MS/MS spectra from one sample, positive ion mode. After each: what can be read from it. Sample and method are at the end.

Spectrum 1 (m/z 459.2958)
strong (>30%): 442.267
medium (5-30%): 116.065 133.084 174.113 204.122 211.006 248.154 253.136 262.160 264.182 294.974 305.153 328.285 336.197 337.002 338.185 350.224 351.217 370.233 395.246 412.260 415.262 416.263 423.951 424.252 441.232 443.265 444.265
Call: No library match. Tentative formulas, best first: C25H39N4O4+ (score 0.54, explains 79%). Assuming C25H39N4O4+: peaks explained: 443.265 C24H35N4O4+, 442.267 C25H36N3O4+, 415.262 C24H35N2O4+, 412.260 C24H34N3O3+, 395.246 C23H31N4O2+, 370.233 C23H32NO3+, 350.224 C22H28N3O+, 336.197 C22H26NO2+, 253.136 C16H17N2O+, 204.122 C9H18NO4+, 174.113 C8H16NO3+. Precursor loses NH3 to 442.267. RT = 2.5 min

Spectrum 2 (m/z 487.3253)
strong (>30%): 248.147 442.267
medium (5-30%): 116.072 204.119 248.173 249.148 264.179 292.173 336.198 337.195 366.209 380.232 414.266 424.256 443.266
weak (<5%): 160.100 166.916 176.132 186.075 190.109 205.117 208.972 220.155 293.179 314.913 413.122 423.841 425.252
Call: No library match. Formula: undetermined. Precursor loses C2H7N to 442.267. Fragments with one fitting formula: 116.072 C5H10NO2+. RT = 2.5 min

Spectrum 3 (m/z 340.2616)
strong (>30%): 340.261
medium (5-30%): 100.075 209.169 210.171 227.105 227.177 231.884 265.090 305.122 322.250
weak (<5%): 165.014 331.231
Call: C18H34N3O3+; most likely C18H33N3O3 as [M+H]+. No structure assigned. A better scan would help confirm this. RT = 2.5 min.
Peak assignments: 340.261 precursor; 322.250 C18H32N3O2+ (loss of H2O); 100.075 C5H10NO+
Candidates for C18H33N3O3 [M+H]+, with the chance of each: O=C1CCCCCNC(=O)CCCCCNC(=O)CCCCCN1, p=35%; 1-[4,6-bis(1-hydroxypentyl)-1,3,5-triazin-2-yl]pentan-1-ol, CCCCC(O)c1nc(C(O)CCCC)nc(C(O)CCCC)n1, p=3%; not listed, p=62%

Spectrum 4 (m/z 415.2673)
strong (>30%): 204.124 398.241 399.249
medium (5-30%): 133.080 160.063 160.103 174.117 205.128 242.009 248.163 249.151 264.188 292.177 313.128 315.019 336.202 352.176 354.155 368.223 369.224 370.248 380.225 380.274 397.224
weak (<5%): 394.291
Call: Best ion formula, uncertain: C17H39N2O9+. This ion alone may not settle the call. RT = 2.4 min.
Peak assignments: 398.241 C17H36NO9+ (loss of NH3); 380.225 C17H34NO8+ (loss of H2O + NH3); 369.224 C15H33N2O8+ (loss of C2H6O); 336.202 C15H30NO7+ (loss of C2H9NO2); 204.124 C9H18NO4+

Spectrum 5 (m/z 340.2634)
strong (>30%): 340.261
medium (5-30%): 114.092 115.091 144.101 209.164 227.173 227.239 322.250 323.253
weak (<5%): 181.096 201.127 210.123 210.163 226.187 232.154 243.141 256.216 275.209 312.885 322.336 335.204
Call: C18H34N3O3+; most likely C18H33N3O3 as [M+H]+. No structure assigned. A better scan would help confirm this. RT = 2.4 min.
Peak assignments: 340.261 precursor; 322.250 C18H32N3O2+ (loss of H2O); 275.209 C17H27N2O+ (loss of CH7NO2); 227.239 C15H31O+ (loss of C3H3N3O2); 227.173 C12H23N2O2+ (loss of C6H11NO); 210.123 C10H16N3O2+ (loss of C8H18O); 209.164 C12H21N2O+ (loss of C6H13NO2); 181.096 C9H13N2O2+ (loss of C9H21NO); 144.101 C7H14NO2+ (loss of C11H20N2O); 114.092 C6H12NO+
Candidates for C18H33N3O3 [M+H]+, with the chance of each: O=C1CCCCCNC(=O)CCCCCNC(=O)CCCCCN1, p=35%; 1-[4,6-bis(1-hydroxypentyl)-1,3,5-triazin-2-yl]pentan-1-ol, CCCCC(O)c1nc(C(O)CCCC)nc(C(O)CCCC)n1, p=3%; not listed, p=62%

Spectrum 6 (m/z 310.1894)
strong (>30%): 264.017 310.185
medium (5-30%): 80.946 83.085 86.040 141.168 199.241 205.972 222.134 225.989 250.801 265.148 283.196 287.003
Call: Best ion formula, uncertain: C13H28NO7+. A better scan would help confirm this. Some main peaks are unassigned, so the spectrum may be mixed. RT = 2.1 min

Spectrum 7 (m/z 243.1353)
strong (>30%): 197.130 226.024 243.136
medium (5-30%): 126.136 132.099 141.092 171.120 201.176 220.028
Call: Ion formula C11H19N2O4+; adduct and structure open. A better scan would help confirm this. RT = 2.4 min

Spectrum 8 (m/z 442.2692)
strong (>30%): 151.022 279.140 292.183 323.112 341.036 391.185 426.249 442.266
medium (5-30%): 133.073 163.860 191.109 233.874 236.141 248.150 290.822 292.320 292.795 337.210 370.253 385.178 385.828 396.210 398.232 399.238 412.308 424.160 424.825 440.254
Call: Best ion formula, uncertain: C19H40NO10+. A better scan would help confirm this. Some main peaks are unassigned, so the spectrum may be mixed. RT = 2.5 min

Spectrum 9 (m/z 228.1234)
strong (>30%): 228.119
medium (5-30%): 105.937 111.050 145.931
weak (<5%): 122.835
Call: Best ion formula, uncertain: C9H19NNaO4+. This ion alone may not settle the call. RT = 2.3 min

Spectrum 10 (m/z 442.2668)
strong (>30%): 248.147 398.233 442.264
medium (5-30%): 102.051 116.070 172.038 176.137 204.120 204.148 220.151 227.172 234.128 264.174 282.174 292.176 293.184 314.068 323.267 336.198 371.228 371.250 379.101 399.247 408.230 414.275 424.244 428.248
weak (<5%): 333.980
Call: Best ion formula, uncertain: C19H40NO10+. A better scan would help confirm this. RT = 2.5 min

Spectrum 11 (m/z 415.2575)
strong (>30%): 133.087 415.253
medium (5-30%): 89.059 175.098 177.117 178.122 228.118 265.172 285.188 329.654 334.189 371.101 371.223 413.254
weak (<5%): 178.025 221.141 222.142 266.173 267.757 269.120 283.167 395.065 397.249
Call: [M+H]+ of C18H38O10, probably Nonaethylene glycol, OCCOCCOCCOCCOCCOCCOCCOCCOCCO. A better scan would help confirm this. RT = 2.6 min.
Peak assignments: 415.253 precursor; 371.223 C16H35O9+ (loss of C2H4O); 269.120 C10H21O8+ (loss of C8H18O2); 221.141 C10H21O5+ (piece *CCOCCOCCOCCOCCO); 175.098 C8H15O4+; 133.087 C6H13O3+ (piece *CCOCCOCCO); 89.059 C4H9O2+ (piece *CCOCCO)
Candidates for C18H38O10 [M+H]+, with the chance of each: Nonaethylene glycol, OCCOCCOCCOCCOCCOCCOCCOCCOCCO, p=77%; OCCOCCOCCOCC(COCCO)COCCOCCOCCO, p=6%; OCCOCCOCCOCCOCCOCC(O)CCC(CO)(CO)CO, p=4%; not listed, p=13%

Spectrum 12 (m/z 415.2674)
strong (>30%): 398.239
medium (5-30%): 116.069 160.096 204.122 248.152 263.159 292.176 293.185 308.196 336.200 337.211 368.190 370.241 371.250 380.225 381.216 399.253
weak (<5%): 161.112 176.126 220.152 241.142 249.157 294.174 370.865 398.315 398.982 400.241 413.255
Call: Best ion formula, uncertain: C17H39N2O9+. This ion alone may not settle the call. RT = 2.4 min.
Peak assignments: 398.239 C17H36NO9+ (loss of NH3); 380.225 C17H34NO8+ (loss of H2O + NH3); 370.241 C16H36NO8+ (loss of CH3NO); 336.200 C15H30NO7+ (loss of C2H9NO2); 204.122 C9H18NO4+; 160.096 C7H14NO3+; 116.069 C5H10NO2+

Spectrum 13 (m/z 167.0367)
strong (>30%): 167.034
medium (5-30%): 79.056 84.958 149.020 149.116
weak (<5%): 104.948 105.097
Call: C8H7O4+; most likely C8H6O4 as [M+H]+. No structure assigned. RT = 2.2 min

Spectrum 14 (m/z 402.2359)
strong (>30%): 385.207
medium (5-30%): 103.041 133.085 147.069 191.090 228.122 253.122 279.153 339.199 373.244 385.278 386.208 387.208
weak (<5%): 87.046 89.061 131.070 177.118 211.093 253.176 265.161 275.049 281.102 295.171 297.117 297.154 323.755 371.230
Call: Best ion formula, uncertain: C20H33N3NaO4+. RT = 2.5 min.
Peak assignments: 385.207 C20H30N2NaO4+ (loss of NH3); 279.153 C14H24NaO4+ (loss of C6H9N3); 211.093 C9H16NaO4+ (loss of C11H17N3)

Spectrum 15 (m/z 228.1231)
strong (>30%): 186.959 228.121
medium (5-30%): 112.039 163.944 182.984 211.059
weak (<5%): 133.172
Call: Best ion formula, uncertain: C9H19NNaO4+. This ion alone may not settle the call. RT = 2.4 min

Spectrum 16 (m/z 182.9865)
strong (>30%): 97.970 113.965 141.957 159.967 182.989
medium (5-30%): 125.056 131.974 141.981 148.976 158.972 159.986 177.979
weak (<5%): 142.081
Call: Reads as inorganic or metal-containing ion. RT = 2.4 min

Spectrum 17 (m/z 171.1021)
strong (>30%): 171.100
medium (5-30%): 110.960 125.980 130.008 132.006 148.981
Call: Best ion formula, uncertain: C9H15O3+. Possibly formed in the source. RT = 2.1 min

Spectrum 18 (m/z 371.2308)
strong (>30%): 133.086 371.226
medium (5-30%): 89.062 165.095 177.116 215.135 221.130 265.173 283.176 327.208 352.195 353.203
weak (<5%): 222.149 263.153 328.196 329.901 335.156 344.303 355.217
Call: Best ion formula, uncertain: C16H35O9+. A better scan would help confirm this. RT = 2.4 min

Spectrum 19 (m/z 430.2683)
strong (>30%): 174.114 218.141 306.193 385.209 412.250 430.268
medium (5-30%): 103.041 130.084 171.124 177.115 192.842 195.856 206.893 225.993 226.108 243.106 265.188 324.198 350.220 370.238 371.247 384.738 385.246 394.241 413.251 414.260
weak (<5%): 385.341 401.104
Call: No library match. Formula: undetermined. Precursor loses CH3NO to 385.246, C2H7N to 385.209. RT = 2.5 min

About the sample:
Species: Homo sapiens
Acquired on: maXis
Preparation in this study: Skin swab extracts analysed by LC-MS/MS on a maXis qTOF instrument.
Material: skin swab extract
Title: skin swabs
Accession: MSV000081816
